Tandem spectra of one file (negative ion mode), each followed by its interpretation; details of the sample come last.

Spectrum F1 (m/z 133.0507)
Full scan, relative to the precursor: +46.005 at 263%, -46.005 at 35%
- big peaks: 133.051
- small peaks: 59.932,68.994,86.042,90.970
Tentative composition C5H9O4-. Retention time: 6.0 min. Collision energy 35.

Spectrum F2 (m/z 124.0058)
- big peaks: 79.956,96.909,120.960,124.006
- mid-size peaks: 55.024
Reads as inorganic or metal-containing ion. The spectrum may be mixed. Retention time: 4.2 min. Collision energy 35.

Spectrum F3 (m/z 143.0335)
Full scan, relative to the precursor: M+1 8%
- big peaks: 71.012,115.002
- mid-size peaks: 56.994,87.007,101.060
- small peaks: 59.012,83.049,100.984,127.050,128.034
Possibly a dimer of the ion at 71.012. Losses from the precursor: C2H4 to 115.002. Ranked ion formulas (unconfirmed): C4H6F3O2- (score 0.99, explains 48%). The first would be C4H7F3O2 as [M-H]-. Assuming C4H6F3O2-: assigned ions: 115.002 C2H2F3O2-, 87.007 CH2F3O-, 71.012 CH2F3-. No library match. Retention time: 7.2 min. Collision energy 35.

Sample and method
Species: Mus musculus
Instrument: Thermo Q Exactive Orbitrap
Run details: material: fetal heart; time: embryonic day 15; health: diabetic pregnancy (hyperglycemic); genotype: Akita diabetic dam; treatment: 13C-glucose infusion of dam for 3 hours; chromatography: HILIC; SeQuant ZIC-HILIC (150 x 2.1mm,5um)
Dataset: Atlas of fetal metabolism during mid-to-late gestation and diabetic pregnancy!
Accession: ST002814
